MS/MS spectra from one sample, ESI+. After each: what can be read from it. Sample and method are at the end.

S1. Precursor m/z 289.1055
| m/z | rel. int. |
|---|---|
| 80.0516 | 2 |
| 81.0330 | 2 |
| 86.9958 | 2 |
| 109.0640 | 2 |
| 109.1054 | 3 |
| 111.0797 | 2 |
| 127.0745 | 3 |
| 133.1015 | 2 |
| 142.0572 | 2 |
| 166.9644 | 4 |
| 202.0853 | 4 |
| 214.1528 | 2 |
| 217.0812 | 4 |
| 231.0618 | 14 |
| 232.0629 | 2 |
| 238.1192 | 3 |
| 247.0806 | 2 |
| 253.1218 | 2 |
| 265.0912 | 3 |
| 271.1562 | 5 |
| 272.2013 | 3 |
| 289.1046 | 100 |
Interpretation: Ion formula probably C14H18NaO5+. This scan alone may not settle the call. Elutes at 3.4 min.

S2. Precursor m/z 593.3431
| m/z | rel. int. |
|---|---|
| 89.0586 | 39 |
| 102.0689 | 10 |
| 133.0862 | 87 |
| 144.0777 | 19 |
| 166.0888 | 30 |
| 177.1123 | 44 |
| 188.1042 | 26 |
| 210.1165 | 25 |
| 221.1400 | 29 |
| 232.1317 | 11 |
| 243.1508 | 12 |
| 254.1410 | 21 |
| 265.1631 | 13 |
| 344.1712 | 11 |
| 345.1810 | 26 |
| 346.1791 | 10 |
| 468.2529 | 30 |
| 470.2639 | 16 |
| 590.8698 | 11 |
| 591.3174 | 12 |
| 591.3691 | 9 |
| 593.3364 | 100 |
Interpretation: Small ions: 133.0862 C6H13O3+. Often a marker: 133.0862 (polyethylene glycol unit); isomers are possible. Elutes at 3.4 min.

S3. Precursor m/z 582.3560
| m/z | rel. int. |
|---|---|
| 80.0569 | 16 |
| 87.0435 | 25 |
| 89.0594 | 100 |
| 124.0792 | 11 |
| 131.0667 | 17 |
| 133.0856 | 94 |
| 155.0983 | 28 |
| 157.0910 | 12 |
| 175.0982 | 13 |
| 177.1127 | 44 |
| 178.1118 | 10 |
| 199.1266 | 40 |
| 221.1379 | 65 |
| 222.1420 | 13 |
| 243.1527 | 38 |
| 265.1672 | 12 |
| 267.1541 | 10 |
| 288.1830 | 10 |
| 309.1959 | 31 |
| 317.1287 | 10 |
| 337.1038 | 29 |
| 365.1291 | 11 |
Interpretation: Small ions: 89.0594 C4H9O2+, 87.0435 C4H7O2+. Often a marker: 89.0594 (polyethylene glycol unit); isomers are possible. Elutes at 3.5 min.

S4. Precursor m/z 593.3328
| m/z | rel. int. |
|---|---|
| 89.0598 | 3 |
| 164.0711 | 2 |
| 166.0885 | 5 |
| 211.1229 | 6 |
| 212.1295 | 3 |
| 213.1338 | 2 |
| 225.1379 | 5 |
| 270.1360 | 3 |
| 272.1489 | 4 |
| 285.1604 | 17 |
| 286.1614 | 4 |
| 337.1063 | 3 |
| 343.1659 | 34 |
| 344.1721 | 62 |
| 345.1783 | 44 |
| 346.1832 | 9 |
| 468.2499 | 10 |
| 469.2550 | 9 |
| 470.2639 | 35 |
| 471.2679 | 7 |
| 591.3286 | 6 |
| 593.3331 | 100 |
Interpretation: C33H45N4O6+; most likely C33H44N4O6 as [M+H]+. No structure assigned. Likely class: Tetrapyrroles and derivatives. (p = 0.83). Elutes at 3.5 min.
Ranked candidates for C33H44N4O6 [M+H]+: CCC1=C(C)C(=O)NC1CC1=NC(=Cc2[nH]c(CC3NC(=O)C(CC)C3C)c(C)c2CCC(=O)O)C(CCC(=O)O)=C1C (in silico) (12%); CCC=C(C)C(Cc1[nH]c(C=C2N=C(CC3NC(=O)C(C)=C3CC)C(C)=C2CCC(=O)O)c(CCC(=O)O)c1C)NC=O (4%); not listed (84%)
Peak formulas, by exact mass: m/z 211.1229 C14H15N2+; m/z 225.1379 C15H17N2+; m/z 272.1489 C13H22NO5+; m/z 285.1604 C17H21N2O2+; m/z 337.1063 C20H17O5+; m/z 343.1659 C19H23N2O4+; m/z 344.1721 C19H24N2O4+•; m/z 345.1783 C14H25N4O6+; m/z 468.2499 C26H34N3O5+; m/z 469.2550 C26H35N3O5+•; m/z 470.2639 C26H36N3O5+; m/z 593.3331 precursor

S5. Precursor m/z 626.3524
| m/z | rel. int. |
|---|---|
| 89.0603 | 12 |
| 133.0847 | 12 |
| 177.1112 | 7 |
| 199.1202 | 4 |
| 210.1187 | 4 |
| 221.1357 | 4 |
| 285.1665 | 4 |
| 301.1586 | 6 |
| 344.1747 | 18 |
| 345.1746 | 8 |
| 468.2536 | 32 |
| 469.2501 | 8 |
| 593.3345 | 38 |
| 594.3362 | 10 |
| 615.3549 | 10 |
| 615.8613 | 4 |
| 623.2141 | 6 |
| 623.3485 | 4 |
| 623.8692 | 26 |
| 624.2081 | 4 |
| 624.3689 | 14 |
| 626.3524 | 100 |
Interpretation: Ion formula C30H53NNaO11+; adduct and structure open. This ion alone may not settle the call. Elutes at 3.5 min.

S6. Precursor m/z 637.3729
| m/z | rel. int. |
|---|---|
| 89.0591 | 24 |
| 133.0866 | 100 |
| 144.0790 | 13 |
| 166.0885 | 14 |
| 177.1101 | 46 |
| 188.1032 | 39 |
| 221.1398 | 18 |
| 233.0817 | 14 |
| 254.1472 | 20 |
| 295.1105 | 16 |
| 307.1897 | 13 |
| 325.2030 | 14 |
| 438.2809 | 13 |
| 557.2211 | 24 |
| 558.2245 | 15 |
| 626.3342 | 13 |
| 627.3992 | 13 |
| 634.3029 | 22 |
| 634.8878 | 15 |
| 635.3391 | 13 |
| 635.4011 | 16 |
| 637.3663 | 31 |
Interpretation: Ion formula probably C36H54NaO8+. This scan alone may not settle the call. Elutes at 3.5 min.

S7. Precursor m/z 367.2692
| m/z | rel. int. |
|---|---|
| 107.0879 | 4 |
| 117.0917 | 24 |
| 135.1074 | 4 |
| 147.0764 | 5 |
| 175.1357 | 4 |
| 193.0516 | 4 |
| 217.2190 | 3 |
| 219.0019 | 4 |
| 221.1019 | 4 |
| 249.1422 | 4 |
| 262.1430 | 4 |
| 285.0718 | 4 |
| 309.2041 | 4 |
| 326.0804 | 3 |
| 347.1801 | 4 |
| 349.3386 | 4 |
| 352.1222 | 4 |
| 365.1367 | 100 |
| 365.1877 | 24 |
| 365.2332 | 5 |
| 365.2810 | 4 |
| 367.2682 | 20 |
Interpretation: Ion formula probably C18H39O7+. Some main peaks are unassigned, so the spectrum may be mixed. Elutes at 3.6 min.

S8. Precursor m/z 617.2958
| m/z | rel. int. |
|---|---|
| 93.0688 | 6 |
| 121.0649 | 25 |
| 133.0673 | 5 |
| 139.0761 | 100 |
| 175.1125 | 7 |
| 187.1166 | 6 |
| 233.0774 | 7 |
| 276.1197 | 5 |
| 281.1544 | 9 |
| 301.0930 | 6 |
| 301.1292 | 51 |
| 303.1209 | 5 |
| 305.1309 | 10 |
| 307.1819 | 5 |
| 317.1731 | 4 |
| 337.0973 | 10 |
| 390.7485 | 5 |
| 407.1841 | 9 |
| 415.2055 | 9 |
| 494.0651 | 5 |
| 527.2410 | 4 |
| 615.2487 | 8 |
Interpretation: Ion formula probably C33H45O11+. (p = 0.59). Elutes at 3.6 min.
Peak formulas, by exact mass: m/z 121.0649 C8H9O+; m/z 139.0761 C8H11O2+; m/z 175.1125 C12H15O+; m/z 281.1544 C19H21O2+; m/z 301.0930 C13H17O8+; m/z 301.1292 C14H21O7+; m/z 303.1209 C17H19O5+; m/z 305.1309 C24H17+; m/z 317.1731 C19H25O4+; m/z 407.1841 C25H27O5+; m/z 527.2410 C33H35O6+

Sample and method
Organism: Homo sapiens
MS platform: maXis
Preparation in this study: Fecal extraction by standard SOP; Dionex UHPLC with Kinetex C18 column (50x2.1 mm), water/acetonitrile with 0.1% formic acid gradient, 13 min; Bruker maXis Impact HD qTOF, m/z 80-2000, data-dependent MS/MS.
This injection: material: feces
Study: Danone fermentation study
Accession: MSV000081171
